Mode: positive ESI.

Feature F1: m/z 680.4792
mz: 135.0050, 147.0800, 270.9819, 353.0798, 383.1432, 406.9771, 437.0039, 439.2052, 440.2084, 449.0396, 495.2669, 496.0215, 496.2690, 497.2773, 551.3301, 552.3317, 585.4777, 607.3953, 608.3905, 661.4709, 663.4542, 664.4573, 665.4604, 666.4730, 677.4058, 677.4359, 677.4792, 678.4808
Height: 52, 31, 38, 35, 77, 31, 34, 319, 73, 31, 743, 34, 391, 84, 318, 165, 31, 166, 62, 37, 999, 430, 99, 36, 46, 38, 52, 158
Losses from the precursor: NH3 to 663.4542. Fragments: 663.4542 C42H64O4P+, 495.2669 C30H40O4P+. Likely Tris(2,4-di-tert-butylphenyl)phosphate, CC(C)(C)c1ccc(OP(=O)(Oc2ccc(C(C)(C)C)cc2C(C)(C)C)Oc2ccc(C(C)(C)C)cc2C(C)(C)C)c(C(C)(C)C)c1 or a close isomer (C42H63O4P, [M+NH4]+). Class: Organic phosphoric acids and derivatives. Confidence 0.81. RT 11.6 min.
Candidates for C42H63O4P [M+NH4]+, with the chance of each: Tris(2,4-di-tert-butylphenyl)phosphate, CC(C)(C)c1ccc(OP(=O)(Oc2ccc(C(C)(C)C)cc2C(C)(C)C)Oc2ccc(C(C)(C)C)cc2C(C)(C)C)c(C(C)(C)C)c1: 41% | none of these: 59%

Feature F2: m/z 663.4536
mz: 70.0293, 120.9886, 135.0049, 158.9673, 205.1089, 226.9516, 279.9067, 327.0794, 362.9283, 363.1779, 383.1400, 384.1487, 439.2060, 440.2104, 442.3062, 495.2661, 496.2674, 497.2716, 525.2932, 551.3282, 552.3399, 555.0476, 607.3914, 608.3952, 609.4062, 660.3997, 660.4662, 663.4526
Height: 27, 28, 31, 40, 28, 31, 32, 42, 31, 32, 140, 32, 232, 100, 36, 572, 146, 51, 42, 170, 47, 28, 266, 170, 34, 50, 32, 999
Losses from the precursor: C4H8 to 607.3914. Likely Tris(2,4-di-tert-butylphenyl)phosphate, CC(C)(C)c1ccc(OP(=O)(Oc2ccc(C(C)(C)C)cc2C(C)(C)C)Oc2ccc(C(C)(C)C)cc2C(C)(C)C)c(C(C)(C)C)c1 or a close isomer (C42H63O4P, [M+H]+). Class: Organic phosphoric acids and derivatives. Confidence 0.87. RT 11.6 min.
Candidates for C42H63O4P [M+H]+, with the chance of each: Tris(2,4-di-tert-butylphenyl)phosphate, CC(C)(C)c1ccc(OP(=O)(Oc2ccc(C(C)(C)C)cc2C(C)(C)C)Oc2ccc(C(C)(C)C)cc2C(C)(C)C)c(C(C)(C)C)c1: 43% | none of these: 57%

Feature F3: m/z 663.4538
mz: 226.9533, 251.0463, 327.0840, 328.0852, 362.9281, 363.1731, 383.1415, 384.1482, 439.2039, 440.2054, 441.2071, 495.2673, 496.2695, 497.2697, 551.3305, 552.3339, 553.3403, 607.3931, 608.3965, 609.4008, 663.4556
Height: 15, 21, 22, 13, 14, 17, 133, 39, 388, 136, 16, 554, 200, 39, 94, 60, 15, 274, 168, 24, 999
[M+H]+ of C42H63O4P, probably Tris(2,4-di-tert-butylphenyl)phosphate, CC(C)(C)c1ccc(OP(=O)(Oc2ccc(C(C)(C)C)cc2C(C)(C)C)Oc2ccc(C(C)(C)C)cc2C(C)(C)C)c(C(C)(C)C)c1. Class: Organic phosphoric acids and derivatives. Confidence 0.83. RT 12.1 min.
Candidates for C42H63O4P [M+H]+, with the chance of each: Tris(2,4-di-tert-butylphenyl)phosphate, CC(C)(C)c1ccc(OP(=O)(Oc2ccc(C(C)(C)C)cc2C(C)(C)C)Oc2ccc(C(C)(C)C)cc2C(C)(C)C)c(C(C)(C)C)c1: 83% | none of these: 17%

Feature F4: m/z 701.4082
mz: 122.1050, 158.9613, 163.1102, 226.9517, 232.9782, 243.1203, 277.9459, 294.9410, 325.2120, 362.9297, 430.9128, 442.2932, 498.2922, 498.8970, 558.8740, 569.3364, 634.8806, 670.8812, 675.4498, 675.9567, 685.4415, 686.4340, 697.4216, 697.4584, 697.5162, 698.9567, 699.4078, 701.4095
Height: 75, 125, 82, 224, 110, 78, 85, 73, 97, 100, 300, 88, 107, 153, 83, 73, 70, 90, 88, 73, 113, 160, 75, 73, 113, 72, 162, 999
Best ion formula, uncertain: C42H63KO4P+. Another ion of the same compound would help confirm this. RT 12.2 min.

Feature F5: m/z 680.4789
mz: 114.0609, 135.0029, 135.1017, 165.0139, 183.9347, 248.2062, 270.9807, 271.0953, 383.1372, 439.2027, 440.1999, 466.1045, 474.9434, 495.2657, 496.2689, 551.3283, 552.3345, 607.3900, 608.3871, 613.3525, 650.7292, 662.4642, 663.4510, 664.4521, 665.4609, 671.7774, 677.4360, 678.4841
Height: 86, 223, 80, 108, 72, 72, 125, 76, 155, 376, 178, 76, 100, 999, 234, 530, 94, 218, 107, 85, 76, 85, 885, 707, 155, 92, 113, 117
Losses from the precursor: NH3 to 663.4510. Fragments: 664.4521 C41H63NO4P+, 663.4510 C42H64O4P+, 607.3900 C38H56O4P+, 551.3283 C34H48O4P+, 495.2657 C30H40O4P+, 439.2027 C26H32O4P+. Best ion formula, uncertain: C42H67NO4P+. Class: Organic phosphoric acids and derivatives. Confidence 0.83. RT 12.4 min.

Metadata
MS platform: maXis
This injection: run type: blank
Dataset: Pseudomonas Isolates HumanLung CF
